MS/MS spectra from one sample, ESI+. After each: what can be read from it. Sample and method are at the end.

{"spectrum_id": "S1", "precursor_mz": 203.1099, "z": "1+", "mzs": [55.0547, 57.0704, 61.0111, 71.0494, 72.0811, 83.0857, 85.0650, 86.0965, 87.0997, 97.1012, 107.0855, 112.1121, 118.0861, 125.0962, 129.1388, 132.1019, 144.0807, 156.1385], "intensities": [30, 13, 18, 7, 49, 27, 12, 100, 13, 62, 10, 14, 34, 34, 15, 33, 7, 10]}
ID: Low-mass fragments fit 129.1388 C7H17N2+, 125.0962 C8H13O+, 97.1012 C7H13+, 85.0650 C5H9O+, 83.0857 C6H11+, 71.0494 C4H7O+, 57.0704 C4H9+, 55.0547 C4H7+. Eluted at 3.3 min.

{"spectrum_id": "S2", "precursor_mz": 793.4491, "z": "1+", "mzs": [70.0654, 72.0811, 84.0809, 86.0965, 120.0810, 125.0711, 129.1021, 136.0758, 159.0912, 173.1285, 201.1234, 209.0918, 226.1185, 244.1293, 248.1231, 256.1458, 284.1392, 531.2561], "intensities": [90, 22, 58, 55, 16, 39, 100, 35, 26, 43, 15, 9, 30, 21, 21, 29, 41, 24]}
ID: Low-mass fragments fit 173.1285 C8H17N2O2+, 159.0912 C10H11N2+, 136.0758 C8H10NO+, 129.1021 C6H13N2O+, 125.0711 C6H9N2O+, 120.0810 C8H10N+, 86.0965 C5H12N+, 84.0809 C5H10N+, 72.0811 C4H10N+, 70.0654 C4H8N+. Eluted at 3.1 min.

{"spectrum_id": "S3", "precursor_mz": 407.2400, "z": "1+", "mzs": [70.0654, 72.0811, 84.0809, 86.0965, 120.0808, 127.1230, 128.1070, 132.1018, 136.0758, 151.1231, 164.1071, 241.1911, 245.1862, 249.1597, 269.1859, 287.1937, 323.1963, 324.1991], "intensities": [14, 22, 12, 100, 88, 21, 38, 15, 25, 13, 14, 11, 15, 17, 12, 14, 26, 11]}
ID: Ranked ion formulas (unconfirmed): C19H31N6O4+ 0.29. Low-mass fragments fit 164.1071 C10H14NO+, 151.1231 C9H15N2+, 136.0758 C8H10NO+, 132.1018 C6H14NO2+, 128.1070 C7H14NO+, 127.1230 C7H15N2+, 120.0808 C8H10N+, 86.0965 C5H12N+, 84.0809 C5H10N+, 72.0811 C4H10N+, 70.0654 C4H8N+. Eluted at 3.0 min.

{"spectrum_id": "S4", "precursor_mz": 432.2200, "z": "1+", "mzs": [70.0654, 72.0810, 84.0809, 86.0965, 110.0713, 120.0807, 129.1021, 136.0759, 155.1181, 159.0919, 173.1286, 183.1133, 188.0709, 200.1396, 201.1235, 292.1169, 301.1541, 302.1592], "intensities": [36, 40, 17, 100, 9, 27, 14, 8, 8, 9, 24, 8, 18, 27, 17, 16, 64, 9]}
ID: Low-mass fragments fit 173.1286 C8H17N2O2+, 159.0919 C10H11N2+, 155.1181 C8H15N2O+, 136.0759 C8H10NO+, 129.1021 C6H13N2O+, 120.0807 C8H10N+, 110.0713 C5H8N3+, 86.0965 C5H12N+, 84.0809 C5H10N+, 72.0810 C4H10N+, 70.0654 C4H8N+. Eluted at 3.1 min.

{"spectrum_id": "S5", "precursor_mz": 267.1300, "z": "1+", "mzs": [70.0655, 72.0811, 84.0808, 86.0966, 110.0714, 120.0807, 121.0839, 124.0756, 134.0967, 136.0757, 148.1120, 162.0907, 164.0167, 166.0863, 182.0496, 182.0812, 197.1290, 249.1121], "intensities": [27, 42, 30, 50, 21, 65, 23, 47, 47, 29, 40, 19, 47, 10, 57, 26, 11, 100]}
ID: Low-mass fragments fit 124.0756 C7H10NO+, 86.0966 C5H12N+, 84.0808 C5H10N+, 72.0811 C4H10N+, 70.0655 C4H8N+. Eluted at 3.0 min.

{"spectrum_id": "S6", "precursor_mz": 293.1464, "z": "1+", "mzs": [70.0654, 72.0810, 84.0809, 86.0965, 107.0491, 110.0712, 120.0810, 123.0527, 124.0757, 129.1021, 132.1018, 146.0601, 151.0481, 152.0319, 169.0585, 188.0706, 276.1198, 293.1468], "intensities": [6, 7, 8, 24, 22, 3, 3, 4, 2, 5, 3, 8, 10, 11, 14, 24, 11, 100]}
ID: Ion C13H22N2NaO4+, likely [M+Na]+ of C13H22N2O4; structure open. This scan alone may not settle the call. Eluted at 3.2 min.
Assigned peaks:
293.1468 precursor
276.1198 C13H19NNaO4+ (NH3 lost)
188.0706 C11H10NO2+
169.0585 C5H10N2NaO3+
152.0319 C5H7NNaO3+
151.0481 C5H8N2NaO2+
146.0601 C9H8NO+
132.1018 C6H14NO2+
129.1021 C6H13N2O+
124.0757 C7H10NO+
123.0527 C4H8N2NaO+
120.0810 C8H10N+
107.0491 C7H7O+
86.0965 C5H12N+
84.0809 C5H10N+
72.0810 C4H10N+
70.0654 C4H8N+

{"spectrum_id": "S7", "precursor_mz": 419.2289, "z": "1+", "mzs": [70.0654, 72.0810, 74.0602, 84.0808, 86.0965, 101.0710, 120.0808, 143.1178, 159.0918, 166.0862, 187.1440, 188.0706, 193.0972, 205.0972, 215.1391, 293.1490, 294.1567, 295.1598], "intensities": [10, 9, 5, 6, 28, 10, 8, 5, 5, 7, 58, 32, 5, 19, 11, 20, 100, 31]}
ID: Tentatively CCC(C)C(NC(=O)C(N)C(C)O)C(=O)NC(Cc1c[nH]c2ccccc12)C(=O)O or a related isomer (C21H30N4O5, [M+H]+). Eluted at 3.1 min.
Ranked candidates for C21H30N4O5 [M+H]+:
CCC(C)C(NC(=O)C(N)C(C)O)C(=O)NC(Cc1c[nH]c2ccccc12)C(=O)O 0.20
CC(C)CC(NC(=O)C(N)C(C)O)C(=O)NC(Cc1c[nH]c2ccccc12)C(=O)O 0.13
not listed 0.67
Assigned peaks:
294.1567 C15H22N2O4+•
293.1490 C15H21N2O4+
215.1391 C10H19N2O3+
205.0972 C11H13N2O2+
193.0972 C10H13N2O2+
188.0706 C11H10NO2+
187.1440 C9H19N2O2+
166.0862 C9H12NO2+
159.0918 C10H11N2+
143.1178 C7H15N2O+
120.0808 C8H10N+
101.0710 C4H9N2O+
86.0965 C5H12N+
84.0808 C5H10N+
74.0602 C3H8NO+
72.0810 C4H10N+
70.0654 C4H8N+

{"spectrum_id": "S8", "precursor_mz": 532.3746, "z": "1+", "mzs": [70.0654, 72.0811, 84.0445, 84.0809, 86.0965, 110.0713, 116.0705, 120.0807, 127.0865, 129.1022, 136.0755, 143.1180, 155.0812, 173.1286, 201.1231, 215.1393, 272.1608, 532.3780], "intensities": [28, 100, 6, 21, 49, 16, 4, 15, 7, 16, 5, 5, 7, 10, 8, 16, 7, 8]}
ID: Tentative composition C30H50N3O5+. Eluted at 3.1 min.
Assigned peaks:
532.3780 precursor
272.1608 C12H22N3O4+
215.1393 C10H19N2O3+
201.1231 C9H17N2O3+
173.1286 C8H17N2O2+
155.0812 C7H11N2O2+
143.1180 C7H15N2O+
136.0755 C8H10NO+
129.1022 C6H13N2O+
127.0865 C6H11N2O+
120.0807 C8H10N+
116.0705 C5H10NO2+
110.0713 C5H8N3+
86.0965 C5H12N+
84.0809 C5H10N+
84.0445 C4H6NO+
72.0811 C4H10N+
70.0654 C4H8N+

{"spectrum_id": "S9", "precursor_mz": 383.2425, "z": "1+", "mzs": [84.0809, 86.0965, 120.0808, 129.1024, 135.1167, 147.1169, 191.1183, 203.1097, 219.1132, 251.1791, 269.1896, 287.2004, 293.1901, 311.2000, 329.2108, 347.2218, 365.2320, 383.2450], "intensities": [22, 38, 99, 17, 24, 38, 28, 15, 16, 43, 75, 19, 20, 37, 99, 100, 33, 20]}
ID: Mass differences fit H2O to 365.2320, 2 H2O to 347.2218, 3 H2O to 329.2108. Low-mass fragments fit 147.1169 C11H15+, 135.1167 C10H15+, 129.1024 C6H13N2O+, 120.0808 C8H10N+, 86.0965 C5H12N+, 84.0809 C5H10N+. Eluted at 3.2 min.

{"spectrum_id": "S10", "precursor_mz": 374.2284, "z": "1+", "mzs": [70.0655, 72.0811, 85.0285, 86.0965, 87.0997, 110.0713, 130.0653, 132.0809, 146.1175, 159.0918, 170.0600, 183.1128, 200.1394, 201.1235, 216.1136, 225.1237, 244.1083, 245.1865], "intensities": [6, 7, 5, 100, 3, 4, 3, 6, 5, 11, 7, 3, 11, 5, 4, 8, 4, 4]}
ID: Tentative composition C17H32N3O6+. Eluted at 3.2 min.
Ranked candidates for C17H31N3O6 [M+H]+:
Ile-Glu-Ile, CCC(C)C(N)C(=O)NC(CCC(=O)O)C(=O)NC(C(=O)O)C(C)CC 0.16
Leu-Glu-Ile, CCC(C)C(NC(=O)C(CCC(=O)O)NC(=O)C(N)CC(C)C)C(=O)O 0.07
Leu-Leu-Glu, CC(C)CC(N)C(=O)NC(CC(C)C)C(=O)NC(CCC(=O)O)C(=O)O 0.04
Leu-Glu-Leu, CC(C)CC(N)C(=O)NC(CCC(=O)O)C(=O)NC(CC(C)C)C(=O)O 0.04
Ile-Glu-Leu, CCC(C)C(N)C(=O)NC(CCC(=O)O)C(=O)NC(CC(C)C)C(=O)O 0.03
not listed 0.66
Assigned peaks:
225.1237 C11H17N2O3+
201.1235 C9H17N2O3+
200.1394 C9H18N3O2+
170.0600 C11H8NO+
159.0918 C10H11N2+
146.1175 C7H16NO2+
132.0809 C9H10N+
86.0965 C5H12N+
85.0285 C4H5O2+
72.0811 C4H10N+
70.0655 C4H8N+

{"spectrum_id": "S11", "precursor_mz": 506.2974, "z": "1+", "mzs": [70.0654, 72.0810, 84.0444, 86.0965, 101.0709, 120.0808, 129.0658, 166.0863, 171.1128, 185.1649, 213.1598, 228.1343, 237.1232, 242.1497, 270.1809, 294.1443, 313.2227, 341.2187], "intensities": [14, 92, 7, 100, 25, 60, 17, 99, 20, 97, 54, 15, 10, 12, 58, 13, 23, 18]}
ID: Ion C25H40N5O6+, likely [M+H]+ of C25H39N5O6; structure open. Likely class: Polypeptides. Eluted at 3.1 min.
Assigned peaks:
341.2187 C16H29N4O4+
313.2227 C15H29N4O3+
294.1443 C14H20N3O4+
270.1809 C13H24N3O3+
242.1497 C11H20N3O3+
237.1232 C12H17N2O3+
228.1343 C10H18N3O3+
213.1598 C11H21N2O2+
185.1649 C10H21N2O+
171.1128 C8H15N2O2+
166.0863 C9H12NO2+
129.0658 C5H9N2O2+
120.0808 C8H10N+
101.0709 C4H9N2O+
86.0965 C5H12N+
84.0444 C4H6NO+
72.0810 C4H10N+
70.0654 C4H8N+

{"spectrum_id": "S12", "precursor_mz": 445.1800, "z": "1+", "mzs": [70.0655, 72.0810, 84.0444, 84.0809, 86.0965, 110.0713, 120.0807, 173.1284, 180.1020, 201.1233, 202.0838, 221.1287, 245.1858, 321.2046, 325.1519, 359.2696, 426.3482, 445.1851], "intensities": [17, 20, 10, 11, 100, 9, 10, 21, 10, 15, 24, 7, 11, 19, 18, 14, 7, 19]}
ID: Low-mass fragments fit 173.1284 C8H17N2O2+, 120.0807 C8H10N+, 110.0713 C5H8N3+, 86.0965 C5H12N+, 84.0809 C5H10N+, 84.0444 C4H6NO+, 72.0810 C4H10N+, 70.0655 C4H8N+. Eluted at 3.3 min.

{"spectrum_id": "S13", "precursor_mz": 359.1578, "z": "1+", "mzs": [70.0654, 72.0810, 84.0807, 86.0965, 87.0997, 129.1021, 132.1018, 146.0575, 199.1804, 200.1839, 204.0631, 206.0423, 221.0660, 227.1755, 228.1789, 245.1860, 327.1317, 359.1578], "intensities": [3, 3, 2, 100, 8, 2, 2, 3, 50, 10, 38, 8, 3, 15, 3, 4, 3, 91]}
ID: Ion C17H24N2NaO5+, likely [M+Na]+ of C17H24N2O5; structure open. Eluted at 3.1 min.
Assigned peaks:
359.1578 precursor
206.0423 C8H9NNaO4+
204.0631 C9H11NNaO3+
86.0965 C5H12N+

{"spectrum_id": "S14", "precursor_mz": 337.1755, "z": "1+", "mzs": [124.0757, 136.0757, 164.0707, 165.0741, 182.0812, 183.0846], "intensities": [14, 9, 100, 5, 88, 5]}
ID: Tentative composition C17H25N2O5+. Another ion of the same compound would help confirm this. Eluted at 3.3 min.
Assigned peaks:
182.0812 C9H12NO3+
164.0707 C9H10NO2+
136.0757 C8H10NO+
124.0757 C7H10NO+

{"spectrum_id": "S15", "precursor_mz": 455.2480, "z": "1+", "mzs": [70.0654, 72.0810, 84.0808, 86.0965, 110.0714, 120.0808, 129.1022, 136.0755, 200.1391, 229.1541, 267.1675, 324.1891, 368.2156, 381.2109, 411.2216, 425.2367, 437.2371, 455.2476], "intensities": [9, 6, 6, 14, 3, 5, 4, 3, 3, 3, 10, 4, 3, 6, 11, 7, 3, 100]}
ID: Ion C19H36N4NaO7+, likely [M+Na]+ of C19H36N4O7; structure open. Likely class: Carboxylic acids and derivatives. Another ion of the same compound would help confirm this. Eluted at 2.9 min.
Assigned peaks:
455.2476 precursor
437.2371 C19H34N4NaO6+ (H2O lost)
425.2367 C18H34N4NaO6+ (CH2O lost)
411.2216 C17H32N4NaO6+ (C2H4O lost)
381.2109 C16H30N4NaO5+ (C3H6O2 lost)
368.2156 C16H31N3NaO5+ (C3H5NO2 lost)
324.1891 C14H27N3NaO4+
267.1675 C12H24N2NaO3+
229.1541 C11H21N2O3+
200.1391 C9H18N3O2+
136.0755 C8H10NO+
129.1022 C6H13N2O+
120.0808 C8H10N+
110.0714 C5H8N3+
86.0965 C5H12N+
84.0808 C5H10N+
72.0810 C4H10N+
70.0654 C4H8N+

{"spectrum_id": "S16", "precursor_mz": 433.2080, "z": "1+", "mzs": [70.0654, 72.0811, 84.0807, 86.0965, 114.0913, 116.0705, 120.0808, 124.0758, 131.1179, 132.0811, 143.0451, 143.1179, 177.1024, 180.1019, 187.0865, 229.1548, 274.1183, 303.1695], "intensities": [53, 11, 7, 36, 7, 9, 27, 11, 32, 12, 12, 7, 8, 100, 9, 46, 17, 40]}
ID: Ranked ion formulas (unconfirmed): C21H29N4O6+ 0.54. If right, neutral C21H28N4O6, [M+H]+. If C21H29N4O6+: peaks explained: 303.1695 C17H23N2O3+, 274.1183 C14H16N3O3+, 229.1548 C11H21N2O3+, 187.0865 C11H11N2O+, 180.1019 C10H14NO2+, 177.1024 C10H13N2O+, 143.1179 C7H15N2O+, 143.0451 C5H7N2O3+, 132.0811 C9H10N+, 131.1179 C6H15N2O+, 124.0758 C7H10NO+, 120.0808 C8H10N+, 116.0705 C5H10NO2+, 114.0913 C6H12NO+, 86.0965 C5H12N+, 84.0807 C5H10N+, 72.0811 C4H10N+, 70.0654 C4H8N+. Eluted at 3.2 min.

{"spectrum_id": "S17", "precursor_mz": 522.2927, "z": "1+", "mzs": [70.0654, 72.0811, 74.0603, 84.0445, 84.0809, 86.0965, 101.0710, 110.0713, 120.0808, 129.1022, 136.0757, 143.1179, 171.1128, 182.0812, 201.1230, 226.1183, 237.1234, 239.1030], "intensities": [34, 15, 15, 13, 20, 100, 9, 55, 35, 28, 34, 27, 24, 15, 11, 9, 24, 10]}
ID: Tentative composition C25H40N5O7+. Eluted at 3.1 min.
Assigned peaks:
239.1030 C11H15N2O4+
237.1234 C12H17N2O3+
226.1183 C10H16N3O3+
201.1230 C9H17N2O3+
182.0812 C9H12NO3+
171.1128 C8H15N2O2+
143.1179 C7H15N2O+
136.0757 C8H10NO+
129.1022 C6H13N2O+
120.0808 C8H10N+
110.0713 C5H8N3+
101.0710 C4H9N2O+
86.0965 C5H12N+
84.0809 C5H10N+
84.0445 C4H6NO+
74.0603 C3H8NO+
72.0811 C4H10N+
70.0654 C4H8N+

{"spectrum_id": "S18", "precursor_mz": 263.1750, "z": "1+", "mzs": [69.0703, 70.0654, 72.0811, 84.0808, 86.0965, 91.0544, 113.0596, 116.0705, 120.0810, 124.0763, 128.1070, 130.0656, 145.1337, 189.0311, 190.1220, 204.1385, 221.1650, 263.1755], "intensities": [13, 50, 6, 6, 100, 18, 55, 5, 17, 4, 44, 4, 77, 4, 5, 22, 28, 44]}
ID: [M+H]+ of C15H22N2O2, probably N1-acetyl-N7-phenylacetyl cadaverine, CC(=O)NCCCCCNC(=O)Cc1ccccc1. Likely class: Benzene and substituted derivatives. Eluted at 3.1 min.
Ranked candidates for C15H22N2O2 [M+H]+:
N1-acetyl-N7-phenylacetyl cadaverine, CC(=O)NCCCCCNC(=O)Cc1ccccc1 0.72
not listed 0.28
Assigned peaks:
263.1755 precursor
221.1650 C13H21N2O+ (C2H2O lost)
204.1385 C13H18NO+ (*CCCCCNC(=O)Cc1ccccc1)
190.1220 C12H16NO+ (*CCCCNC(=O)Cc1ccccc1)
145.1337 C7H17N2O+ (*NCCCCCNC(C)=O)
130.0656 C9H8N+
128.1070 C7H14NO+ (*CCCCCNC(C)=O)
124.0763 C7H10NO+
120.0810 C8H10N+
116.0705 C5H10NO2+
113.0596 C6H9O2+
91.0544 C7H7+ benzyl/tropylium
86.0965 C5H12N+
84.0808 C5H10N+
72.0811 C4H10N+
70.0654 C4H8N+
69.0703 C5H9+

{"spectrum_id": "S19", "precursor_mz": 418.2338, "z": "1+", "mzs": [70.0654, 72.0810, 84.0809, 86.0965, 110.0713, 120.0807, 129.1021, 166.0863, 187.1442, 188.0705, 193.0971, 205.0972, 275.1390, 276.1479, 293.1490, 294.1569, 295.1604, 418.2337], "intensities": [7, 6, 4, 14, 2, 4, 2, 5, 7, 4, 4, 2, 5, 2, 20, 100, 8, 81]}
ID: Ranked ion formulas (unconfirmed): C22H32N3O5+ 0.13. Low-mass fragments fit 86.0965 C5H12N+, 72.0810 C4H10N+, 70.0654 C4H8N+. Eluted at 3.1 min.

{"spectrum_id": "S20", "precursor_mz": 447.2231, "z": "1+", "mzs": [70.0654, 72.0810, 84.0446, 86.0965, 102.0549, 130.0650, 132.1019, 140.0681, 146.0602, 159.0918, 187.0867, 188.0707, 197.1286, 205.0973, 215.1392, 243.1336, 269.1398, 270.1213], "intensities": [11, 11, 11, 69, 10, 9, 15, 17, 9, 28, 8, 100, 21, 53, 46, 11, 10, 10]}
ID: Tentatively CCC(C)C(NC(=O)C(N)CCC(=O)O)C(=O)NC(Cc1c[nH]c2ccccc12)C(=O)O or a related isomer (C22H30N4O6, [M+H]+). Likely class: Polypeptides. Eluted at 3.1 min.
Assigned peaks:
270.1213 C12H18N2O5+•
269.1398 C15H17N4O+
243.1336 C11H19N2O4+
215.1392 C10H19N2O3+
205.0973 C11H13N2O2+
197.1286 C10H17N2O2+
188.0707 C11H10NO2+
187.0867 C11H11N2O+
159.0918 C10H11N2+
146.0602 C9H8NO+
132.1019 C6H14NO2+
130.0650 C9H8N+
102.0549 C4H8NO2+
86.0965 C5H12N+
84.0446 C4H6NO+
72.0810 C4H10N+
70.0654 C4H8N+

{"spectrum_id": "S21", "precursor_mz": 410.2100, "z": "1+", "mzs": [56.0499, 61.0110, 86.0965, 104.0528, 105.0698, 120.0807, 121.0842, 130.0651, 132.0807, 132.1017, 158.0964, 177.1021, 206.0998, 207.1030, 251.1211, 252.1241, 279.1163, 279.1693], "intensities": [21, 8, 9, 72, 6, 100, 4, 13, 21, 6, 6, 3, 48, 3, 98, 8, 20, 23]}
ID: Tentatively Met-Phe-Leu, CSCCC(N)C(=O)NC(Cc1ccccc1)C(=O)NC(CC(C)C)C(=O)O or a related isomer (C20H31N3O4S, [M+H]+). Eluted at 3.3 min.
Ranked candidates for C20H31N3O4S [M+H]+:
Met-Phe-Leu, CSCCC(N)C(=O)NC(Cc1ccccc1)C(=O)NC(CC(C)C)C(=O)O 0.55
Met-Phe-Ile, CCC(C)C(NC(=O)C(Cc1ccccc1)NC(=O)C(N)CCSC)C(=O)O 0.06
not listed 0.39
Assigned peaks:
279.1693 C15H23N2O3+
279.1163 C14H19N2O2S+
251.1211 C13H19N2OS+
206.0998 C12H16NS+
158.0964 C11H12N+
132.1017 C6H14NO2+
132.0807 C9H10N+
130.0651 C9H8N+
120.0807 C8H10N+
105.0698 C8H9+
104.0528 C4H10NS+
86.0965 C5H12N+
61.0110 C2H5S+
56.0499 C3H6N+

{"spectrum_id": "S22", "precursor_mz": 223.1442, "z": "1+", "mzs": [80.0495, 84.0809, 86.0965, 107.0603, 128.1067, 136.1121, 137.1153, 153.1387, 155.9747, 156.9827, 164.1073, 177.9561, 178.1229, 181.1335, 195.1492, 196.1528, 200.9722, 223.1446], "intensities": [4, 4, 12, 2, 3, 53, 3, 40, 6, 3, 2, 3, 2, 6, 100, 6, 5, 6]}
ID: Tentative composition C12H19N2O2+. Eluted at 3.3 min.
Assigned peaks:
223.1446 precursor
195.1492 C11H19N2O+ (CO lost)
181.1335 C10H17N2O+ (C2H2O lost)
153.1387 C9H17N2+ (C3H2O2 lost)
136.1121 C9H14N+ (C3H5NO2 lost)
86.0965 C5H12N+
80.0495 C5H6N+

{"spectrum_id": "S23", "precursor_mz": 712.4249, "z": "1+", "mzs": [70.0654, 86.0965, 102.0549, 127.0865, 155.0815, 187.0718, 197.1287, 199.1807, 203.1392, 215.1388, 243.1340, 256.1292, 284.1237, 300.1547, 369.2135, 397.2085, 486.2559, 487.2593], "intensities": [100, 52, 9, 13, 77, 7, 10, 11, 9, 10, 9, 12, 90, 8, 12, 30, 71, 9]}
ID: Ion C33H58N7O10+, likely [M+H]+ of C33H57N7O10; structure open. Eluted at 3.1 min.
Assigned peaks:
486.2559 C21H36N5O8+
397.2085 C18H29N4O6+
369.2135 C17H29N4O5+
300.1547 C13H22N3O5+
284.1237 C12H18N3O5+
256.1292 C11H18N3O4+
243.1340 C11H19N2O4+
215.1388 C10H19N2O3+
203.1392 C9H19N2O3+
199.1807 C11H23N2O+
197.1287 C10H17N2O2+
155.0815 C7H11N2O2+
127.0865 C6H11N2O+
102.0549 C4H8NO2+
86.0965 C5H12N+
70.0654 C4H8N+

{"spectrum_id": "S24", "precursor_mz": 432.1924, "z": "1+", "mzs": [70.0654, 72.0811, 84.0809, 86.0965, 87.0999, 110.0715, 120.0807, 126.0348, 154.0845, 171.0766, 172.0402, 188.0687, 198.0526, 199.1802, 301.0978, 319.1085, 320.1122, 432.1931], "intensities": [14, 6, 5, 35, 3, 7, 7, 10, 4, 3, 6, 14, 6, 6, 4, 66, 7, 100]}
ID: Tentatively Met-Leu-Phe acetate salt, CSCCC(N)C(=O)NC(CC(C)C)C(=O)NC(Cc1ccccc1)C(=O)O or a related isomer (C20H31N3O4S, [M+Na]+). Likely class: Polypeptides. Another ion of the same compound would help confirm this. Eluted at 3.3 min.
Assigned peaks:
432.1931 precursor
319.1085 C14H20N2NaO3S+
301.0978 C14H18N2NaO2S+
199.1802 C11H23N2O+
198.0526 C10H9NNaO2+
188.0687 C9H11NNaO2+
171.0766 C7H11N2O3+
154.0845 C6H13NNaO2+
126.0348 C4H9NNaS+
120.0807 C8H10N+
110.0715 C5H8N3+
86.0965 C5H12N+
84.0809 C5H10N+
72.0811 C4H10N+
70.0654 C4H8N+

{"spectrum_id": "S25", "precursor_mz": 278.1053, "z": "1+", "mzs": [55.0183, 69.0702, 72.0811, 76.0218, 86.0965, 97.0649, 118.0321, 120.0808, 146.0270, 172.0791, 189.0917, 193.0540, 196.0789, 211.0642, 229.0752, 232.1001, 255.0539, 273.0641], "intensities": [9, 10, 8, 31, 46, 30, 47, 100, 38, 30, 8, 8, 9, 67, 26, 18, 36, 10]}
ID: Ion C11H20NO5S+, likely [M+H]+ of C11H19NO5S; structure open. Likely class: Carboxylic acids and derivatives. Eluted at 2.9 min.
Ranked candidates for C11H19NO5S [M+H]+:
CCOC(=O)CC(C)SCC(NC(C)=O)C(=O)O 0.23
CCC(O)C(CC=O)SCC(NC(C)=O)C(=O)O (in silico) 0.04
not listed 0.73
Assigned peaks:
232.1001 C10H18NO3S+ (CH2O2 lost)
211.0642 C7H15O5S+ (C4H5N lost)
196.0789 C10H14NOS+ (CH6O4 lost)
172.0791 C8H14NOS+
146.0270 C5H8NO2S+
120.0808 C8H10N+
118.0321 C4H8NOS+
97.0649 C6H9O+
86.0965 C5H12N+
76.0218 C2H6NS+
72.0811 C4H10N+
69.0702 C5H9+
55.0183 C3H3O+

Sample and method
Source: Homo sapiens
MS platform: Q Exactive
Preparation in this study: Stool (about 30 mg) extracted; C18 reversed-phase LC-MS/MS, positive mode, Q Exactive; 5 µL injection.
Material: feces
Method: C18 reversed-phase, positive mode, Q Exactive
Clinical group: inflammatory bowel disease
Project: SEED - Hyperbaric
Keywords: stool
